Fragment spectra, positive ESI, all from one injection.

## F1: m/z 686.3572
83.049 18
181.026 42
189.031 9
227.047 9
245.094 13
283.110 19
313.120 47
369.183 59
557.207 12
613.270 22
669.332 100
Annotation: C34H58NO9P2+; most likely C34H54O9P2 as [M+NH4]+. No structure assigned. Elutes at 16.9 min.
Peak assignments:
- 83.049 = C5H7O+
- 181.026 = C5H10O5P+
- 189.031 = C7H10O4P+
- 227.047 = C10H12O4P+
- 557.207 = C26H39O9P2+ loss of C8H19N
- 613.270 = C30H47O9P2+ loss of C4H11N
- 669.332 = C34H55O9P2+ loss of NH3

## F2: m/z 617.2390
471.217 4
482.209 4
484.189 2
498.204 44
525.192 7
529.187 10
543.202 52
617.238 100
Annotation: Tentative formulas, best first: C35H37O10+ (95% of fragment height). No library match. Elutes at 16.9 min.

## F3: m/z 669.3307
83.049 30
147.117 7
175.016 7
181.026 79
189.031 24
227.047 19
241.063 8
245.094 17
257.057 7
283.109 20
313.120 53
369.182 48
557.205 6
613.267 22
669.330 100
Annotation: C34H55O9P2+; most likely C34H54O9P2 as [M+H]+. No structure assigned. Elutes at 16.9 min.
Peak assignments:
- 83.049 = C5H7O+
- 147.117 = C11H15+
- 175.016 = C6H8O4P+
- 181.026 = C5H10O5P+
- 189.031 = C7H10O4P+
- 227.047 = C10H12O4P+
- 257.057 = C11H14O5P+
- 369.182 = C19H30O5P+
- 557.205 = C26H39O9P2+ loss of C8H16
- 613.267 = C30H47O9P2+ loss of C4H8
- 669.330 = C34H55O9P2+ precursor
Possible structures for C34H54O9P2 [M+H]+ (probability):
- COP(=O)(OCC1(CO)COP(=O)(Oc2ccc(C(C)(C)C)cc2C(C)(C)C)OC1)Oc1ccc(C(C)(C)C)cc1C(C)(C)C (in silico) 0.19
- not listed 0.81

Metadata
Organism or sample type: Montastraea cavernosa
MS platform: impact II
Preparation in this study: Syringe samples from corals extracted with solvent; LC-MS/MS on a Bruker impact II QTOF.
Material: coral syringe sample
Dataset: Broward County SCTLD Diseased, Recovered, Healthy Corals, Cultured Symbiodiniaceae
